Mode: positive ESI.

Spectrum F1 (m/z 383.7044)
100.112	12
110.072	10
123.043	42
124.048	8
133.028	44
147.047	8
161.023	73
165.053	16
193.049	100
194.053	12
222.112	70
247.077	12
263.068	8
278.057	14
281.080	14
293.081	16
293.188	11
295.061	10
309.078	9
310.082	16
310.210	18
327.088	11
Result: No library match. No formula scored well. Small ions: 100.112 C6H14N+. Elutes at 256 s.

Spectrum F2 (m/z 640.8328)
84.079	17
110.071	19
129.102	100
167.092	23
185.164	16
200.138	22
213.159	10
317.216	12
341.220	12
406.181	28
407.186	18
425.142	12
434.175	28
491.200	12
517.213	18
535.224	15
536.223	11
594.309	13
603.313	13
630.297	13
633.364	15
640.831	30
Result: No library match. No formula scored well. Elutes at 257 s.

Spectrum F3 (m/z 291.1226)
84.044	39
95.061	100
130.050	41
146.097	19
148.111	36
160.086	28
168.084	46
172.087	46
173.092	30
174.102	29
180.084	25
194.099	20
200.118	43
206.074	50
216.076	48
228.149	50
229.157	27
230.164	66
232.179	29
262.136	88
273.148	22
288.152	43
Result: Reads as calcium adduct ion (CaC13H24O3Na+). (p = 0.51). Elutes at 269 s.

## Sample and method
Organism: Solanum tuberosum
Mass spectrometer: maXis Impact
Run details: method: C18 reversed-phase, positive polarity, maXis Impact; treatment: Microwaved; strain: Russet Burbank; flesh color: White; material: potato tuber
Project: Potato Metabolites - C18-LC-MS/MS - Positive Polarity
